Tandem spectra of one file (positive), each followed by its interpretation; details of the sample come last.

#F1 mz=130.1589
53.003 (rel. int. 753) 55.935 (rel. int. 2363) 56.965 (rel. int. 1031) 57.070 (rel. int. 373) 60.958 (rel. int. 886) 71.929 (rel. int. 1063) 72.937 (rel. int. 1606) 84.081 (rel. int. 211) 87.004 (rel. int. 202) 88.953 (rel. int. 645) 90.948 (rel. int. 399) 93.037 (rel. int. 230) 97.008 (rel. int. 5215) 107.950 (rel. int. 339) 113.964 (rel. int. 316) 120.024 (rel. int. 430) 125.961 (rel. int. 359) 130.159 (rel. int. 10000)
Tentative composition C8H20N+. The call may need more than this one scan. Much of the strong signal is not assigned to this ion. Elutes at 4.4 min.

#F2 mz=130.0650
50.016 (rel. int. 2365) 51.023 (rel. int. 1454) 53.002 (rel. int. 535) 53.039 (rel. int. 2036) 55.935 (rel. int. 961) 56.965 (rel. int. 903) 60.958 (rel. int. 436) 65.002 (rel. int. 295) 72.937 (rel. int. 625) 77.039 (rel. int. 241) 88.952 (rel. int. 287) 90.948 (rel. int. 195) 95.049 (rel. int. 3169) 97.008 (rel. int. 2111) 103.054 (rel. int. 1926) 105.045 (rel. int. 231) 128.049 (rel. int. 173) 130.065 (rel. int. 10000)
Composition C9H8N+; not identified further. Elutes at 4.5 min.

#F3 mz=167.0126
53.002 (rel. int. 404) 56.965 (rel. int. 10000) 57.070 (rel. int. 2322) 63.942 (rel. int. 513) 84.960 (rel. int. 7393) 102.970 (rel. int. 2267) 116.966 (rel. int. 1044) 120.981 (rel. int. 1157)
Reads as inorganic or metal-containing ion. Estimated probability 0.80. Elutes at 4.5 min.

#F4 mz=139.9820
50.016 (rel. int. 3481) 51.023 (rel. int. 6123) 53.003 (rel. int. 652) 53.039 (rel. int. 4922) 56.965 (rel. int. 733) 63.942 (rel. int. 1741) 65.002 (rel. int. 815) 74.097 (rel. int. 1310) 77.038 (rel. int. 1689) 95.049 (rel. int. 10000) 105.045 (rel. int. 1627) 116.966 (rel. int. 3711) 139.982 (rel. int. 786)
Not annotated. Elutes at 4.5 min.

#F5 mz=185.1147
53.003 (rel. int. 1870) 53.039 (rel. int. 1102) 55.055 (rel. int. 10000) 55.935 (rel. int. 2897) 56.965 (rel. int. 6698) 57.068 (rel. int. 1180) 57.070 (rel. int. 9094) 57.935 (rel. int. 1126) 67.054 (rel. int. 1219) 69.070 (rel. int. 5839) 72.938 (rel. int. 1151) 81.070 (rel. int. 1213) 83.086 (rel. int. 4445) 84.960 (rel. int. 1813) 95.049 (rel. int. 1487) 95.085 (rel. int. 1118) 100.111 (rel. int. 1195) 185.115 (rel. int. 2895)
Fragments with one fitting formula: 57.070 C4H9+. Elutes at 4.6 min.

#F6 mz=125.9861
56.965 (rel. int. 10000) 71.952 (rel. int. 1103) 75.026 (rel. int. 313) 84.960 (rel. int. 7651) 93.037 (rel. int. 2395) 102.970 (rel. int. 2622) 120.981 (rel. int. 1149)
Reads as inorganic or metal-containing ion. Estimated probability 0.80. Elutes at 4.4 min.

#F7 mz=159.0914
50.016 (rel. int. 6465) [C4H2+•] 51.023 (rel. int. 5479) [C4H3+] 53.039 (rel. int. 4995) [C4H5+] 55.935 (rel. int. 2347) 72.937 (rel. int. 1220) 77.039 (rel. int. 1344) [C6H5+ (loss of C4H6N2)] 95.049 (rel. int. 10000) 96.053 (rel. int. 1179) 97.007 (rel. int. 2268) 105.045 (rel. int. 1906) [C6H5N2+ (loss of C4H6)] 115.054 (rel. int. 1132) [C9H7+ (loss of CH4N2)] 117.057 (rel. int. 1973) [C8H7N+•] 118.065 (rel. int. 1100) [C8H8N+ (loss of C2H3N)] 125.003 (rel. int. 2308) 130.065 (rel. int. 2339) [C9H8N+ (loss of CH3N)] 132.081 (rel. int. 2180) [C9H10N+ (loss of HCN)] 141.000 (rel. int. 2260) 159.092 (rel. int. 3113) [C10H11N2+ (precursor)]
Composition C10H11N2+; not identified further. This ion alone may not settle the call. Estimated probability 0.97. Elutes at 4.5 min.

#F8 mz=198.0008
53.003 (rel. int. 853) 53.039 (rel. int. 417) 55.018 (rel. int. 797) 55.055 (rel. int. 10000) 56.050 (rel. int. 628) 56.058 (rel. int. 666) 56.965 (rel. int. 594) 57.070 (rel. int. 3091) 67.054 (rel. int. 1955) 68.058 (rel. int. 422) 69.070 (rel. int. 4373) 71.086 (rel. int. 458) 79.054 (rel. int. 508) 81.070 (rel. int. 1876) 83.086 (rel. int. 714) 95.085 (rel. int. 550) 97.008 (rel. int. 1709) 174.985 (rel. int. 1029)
No annotation. Elutes at 4.5 min.

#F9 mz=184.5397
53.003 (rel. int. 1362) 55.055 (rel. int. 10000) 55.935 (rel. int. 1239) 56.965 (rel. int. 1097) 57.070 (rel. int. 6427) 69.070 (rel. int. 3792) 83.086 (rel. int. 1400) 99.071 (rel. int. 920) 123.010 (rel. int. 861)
No confident match or formula. Elutes at 4.4 min.

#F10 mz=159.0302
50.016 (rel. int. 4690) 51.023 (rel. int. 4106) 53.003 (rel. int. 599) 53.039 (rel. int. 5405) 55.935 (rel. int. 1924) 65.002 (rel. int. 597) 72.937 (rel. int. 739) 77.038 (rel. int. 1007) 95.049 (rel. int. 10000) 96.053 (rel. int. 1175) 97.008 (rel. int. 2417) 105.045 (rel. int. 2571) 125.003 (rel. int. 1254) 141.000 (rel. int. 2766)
Composition C6H8NO2S+; not identified further. Class: Benzene and substituted derivatives. The selected precursor is its M+1 isotope peak. Estimated probability 0.98. Elutes at 4.5 min.

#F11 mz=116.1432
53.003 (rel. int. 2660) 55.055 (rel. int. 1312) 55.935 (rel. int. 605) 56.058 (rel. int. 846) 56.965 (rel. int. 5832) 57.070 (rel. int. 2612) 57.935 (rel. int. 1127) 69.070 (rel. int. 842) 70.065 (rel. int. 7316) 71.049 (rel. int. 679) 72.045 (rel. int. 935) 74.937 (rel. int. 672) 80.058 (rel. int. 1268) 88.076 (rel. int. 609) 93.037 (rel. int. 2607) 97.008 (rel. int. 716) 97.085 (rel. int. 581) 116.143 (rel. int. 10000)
Precursor loses C3H9N to 57.070. Fragments with one fitting formula: 57.070 C4H9+. Elutes at 4.6 min.

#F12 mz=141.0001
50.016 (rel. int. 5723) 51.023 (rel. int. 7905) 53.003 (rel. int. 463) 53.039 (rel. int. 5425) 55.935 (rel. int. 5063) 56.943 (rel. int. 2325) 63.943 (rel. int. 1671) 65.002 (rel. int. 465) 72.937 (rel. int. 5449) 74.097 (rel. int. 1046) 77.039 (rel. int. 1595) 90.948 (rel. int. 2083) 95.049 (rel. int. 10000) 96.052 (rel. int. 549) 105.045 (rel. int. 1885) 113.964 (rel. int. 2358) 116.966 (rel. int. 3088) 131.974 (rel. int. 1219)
Composition C6H5O2S+; not identified further. May be an in-source fragment. Much of the strong signal is not assigned to this ion. Elutes at 4.4 min.

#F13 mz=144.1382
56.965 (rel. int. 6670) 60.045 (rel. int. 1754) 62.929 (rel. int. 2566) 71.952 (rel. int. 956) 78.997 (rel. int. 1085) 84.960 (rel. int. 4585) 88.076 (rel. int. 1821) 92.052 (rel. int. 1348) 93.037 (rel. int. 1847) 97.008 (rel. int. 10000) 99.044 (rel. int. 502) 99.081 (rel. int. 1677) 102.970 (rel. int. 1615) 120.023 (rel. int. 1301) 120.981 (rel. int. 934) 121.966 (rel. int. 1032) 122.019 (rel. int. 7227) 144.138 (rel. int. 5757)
Composition C8H18NO+; not identified further. A better scan would help confirm this. Much of the strong signal is not assigned to this ion. Elutes at 4.5 min.

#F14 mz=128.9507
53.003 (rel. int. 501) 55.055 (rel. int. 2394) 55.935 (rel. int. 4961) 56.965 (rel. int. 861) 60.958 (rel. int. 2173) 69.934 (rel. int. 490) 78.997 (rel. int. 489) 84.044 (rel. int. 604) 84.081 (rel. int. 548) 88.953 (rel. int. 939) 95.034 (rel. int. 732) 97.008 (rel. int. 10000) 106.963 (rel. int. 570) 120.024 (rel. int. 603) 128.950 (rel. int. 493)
Likely iron adduct ion: FeC2H3NO2+. Estimated probability 0.97. Elutes at 4.4 min.

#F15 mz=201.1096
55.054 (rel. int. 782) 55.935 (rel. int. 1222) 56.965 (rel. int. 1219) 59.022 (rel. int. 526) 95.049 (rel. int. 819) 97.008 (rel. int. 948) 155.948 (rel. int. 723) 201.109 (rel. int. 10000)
Reads as inorganic or metal-containing ion. A better scan would help confirm this. Estimated probability 0.78. Elutes at 4.4 min.

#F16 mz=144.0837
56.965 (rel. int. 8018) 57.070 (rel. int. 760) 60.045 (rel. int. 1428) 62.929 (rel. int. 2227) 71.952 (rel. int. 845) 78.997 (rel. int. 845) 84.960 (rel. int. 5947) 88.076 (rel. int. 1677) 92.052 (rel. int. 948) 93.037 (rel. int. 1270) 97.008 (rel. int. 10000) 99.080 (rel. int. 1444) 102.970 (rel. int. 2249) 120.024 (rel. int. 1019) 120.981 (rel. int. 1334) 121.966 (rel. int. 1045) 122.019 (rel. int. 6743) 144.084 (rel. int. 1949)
Fragments with one fitting formula: 57.070 C4H9+. Elutes at 4.4 min.

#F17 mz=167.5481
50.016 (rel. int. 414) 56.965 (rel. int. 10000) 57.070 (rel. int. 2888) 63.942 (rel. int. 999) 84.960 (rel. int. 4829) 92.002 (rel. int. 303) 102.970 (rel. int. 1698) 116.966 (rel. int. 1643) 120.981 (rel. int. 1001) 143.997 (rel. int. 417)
Reads as inorganic or metal-containing ion. Estimated probability 0.80. Elutes at 4.4 min.

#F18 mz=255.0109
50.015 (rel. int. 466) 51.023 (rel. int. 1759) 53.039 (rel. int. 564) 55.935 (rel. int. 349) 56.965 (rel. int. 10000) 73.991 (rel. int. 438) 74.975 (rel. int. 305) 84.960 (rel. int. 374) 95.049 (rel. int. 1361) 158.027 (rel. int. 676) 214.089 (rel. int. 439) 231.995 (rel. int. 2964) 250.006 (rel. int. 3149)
Fragments with one fitting formula: 53.039 C4H5+, 51.023 C4H3+. Elutes at 4.4 min.

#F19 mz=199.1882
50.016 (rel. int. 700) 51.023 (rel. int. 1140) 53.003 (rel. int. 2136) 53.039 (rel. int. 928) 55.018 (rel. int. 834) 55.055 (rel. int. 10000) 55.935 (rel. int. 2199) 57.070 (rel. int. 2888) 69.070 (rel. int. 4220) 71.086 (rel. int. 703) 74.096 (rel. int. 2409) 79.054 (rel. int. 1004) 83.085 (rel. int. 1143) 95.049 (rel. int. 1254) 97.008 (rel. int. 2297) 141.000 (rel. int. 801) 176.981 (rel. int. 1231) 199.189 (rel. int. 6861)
Fragments with one fitting formula: 74.096 C4H12N+. Elutes at 4.4 min.

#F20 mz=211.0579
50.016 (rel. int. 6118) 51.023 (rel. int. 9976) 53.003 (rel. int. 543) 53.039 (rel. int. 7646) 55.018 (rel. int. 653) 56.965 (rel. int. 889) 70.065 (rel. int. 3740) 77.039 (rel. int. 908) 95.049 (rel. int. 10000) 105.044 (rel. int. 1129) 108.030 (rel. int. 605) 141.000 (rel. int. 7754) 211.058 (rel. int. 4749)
Fragments with one fitting formula: 105.044 C6H5N2+, 95.049 C6H7O+, 55.018 C3H3O+, 53.039 C4H5+, 51.023 C4H3+. Elutes at 4.4 min.

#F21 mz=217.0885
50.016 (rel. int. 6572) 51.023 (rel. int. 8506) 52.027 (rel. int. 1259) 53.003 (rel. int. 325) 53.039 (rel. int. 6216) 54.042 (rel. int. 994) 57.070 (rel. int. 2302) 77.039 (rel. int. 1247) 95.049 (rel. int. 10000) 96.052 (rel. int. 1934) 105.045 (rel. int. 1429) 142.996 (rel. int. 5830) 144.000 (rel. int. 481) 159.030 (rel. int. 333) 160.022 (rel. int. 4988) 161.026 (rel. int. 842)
Fragments with one fitting formula: 95.049 C6H7O+, 57.070 C4H9+, 53.039 C4H5+, 51.023 C4H3+. Candidate ion formulas, none certain: C10H17O3S+ (score 0.25, explains 57%). Elutes at 4.5 min.

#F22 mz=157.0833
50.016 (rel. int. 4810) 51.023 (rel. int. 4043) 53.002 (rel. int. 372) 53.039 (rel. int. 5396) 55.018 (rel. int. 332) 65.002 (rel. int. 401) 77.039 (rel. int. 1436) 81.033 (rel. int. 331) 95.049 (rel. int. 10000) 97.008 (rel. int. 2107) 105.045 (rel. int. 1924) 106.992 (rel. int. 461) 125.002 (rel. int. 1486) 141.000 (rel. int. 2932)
Tentative composition C6H14NaO3+. The call may need more than this one scan. Elutes at 4.5 min.

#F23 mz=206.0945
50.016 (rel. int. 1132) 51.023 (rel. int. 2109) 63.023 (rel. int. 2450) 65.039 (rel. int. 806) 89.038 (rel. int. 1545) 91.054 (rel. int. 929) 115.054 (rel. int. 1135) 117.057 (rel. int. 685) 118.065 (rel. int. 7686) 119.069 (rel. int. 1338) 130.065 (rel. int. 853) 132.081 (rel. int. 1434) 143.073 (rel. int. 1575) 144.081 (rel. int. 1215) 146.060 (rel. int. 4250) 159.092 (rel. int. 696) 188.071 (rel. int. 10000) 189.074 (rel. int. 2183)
Fragments with one fitting formula: 144.081 C10H10N+, 132.081 C9H10N+, 130.065 C9H8N+, 118.065 C8H8N+, 115.054 C9H7+, 91.054 C7H7+, 89.038 C7H5+, 65.039 C5H5+, 63.023 C5H3+, 51.023 C4H3+. Elutes at 4.5 min.

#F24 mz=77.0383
50.016 (rel. int. 5112) [C4H2+•] 51.023 (rel. int. 10000) [C4H3+ (loss of C2H2)] 53.039 (rel. int. 1359) 55.935 (rel. int. 1277) 72.937 (rel. int. 1046) 77.039 (rel. int. 1422) [C6H5+ (precursor)]
Tentative composition C6H5+. Estimated probability 0.67. Elutes at 4.5 min.

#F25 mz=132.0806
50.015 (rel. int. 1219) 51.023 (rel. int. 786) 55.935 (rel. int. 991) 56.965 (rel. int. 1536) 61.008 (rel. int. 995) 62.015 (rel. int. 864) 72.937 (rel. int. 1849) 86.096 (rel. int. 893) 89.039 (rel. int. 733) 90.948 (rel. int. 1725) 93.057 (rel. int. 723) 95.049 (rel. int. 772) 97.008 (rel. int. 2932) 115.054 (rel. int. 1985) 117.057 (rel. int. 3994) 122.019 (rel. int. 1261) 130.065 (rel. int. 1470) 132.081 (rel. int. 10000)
Composition C9H10N+; not identified further. Elutes at 4.5 min.

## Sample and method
Source: Homo sapiens
Instrument: Q Exactive
Material: plasma
Clinical group: first episode psychosis
Dataset: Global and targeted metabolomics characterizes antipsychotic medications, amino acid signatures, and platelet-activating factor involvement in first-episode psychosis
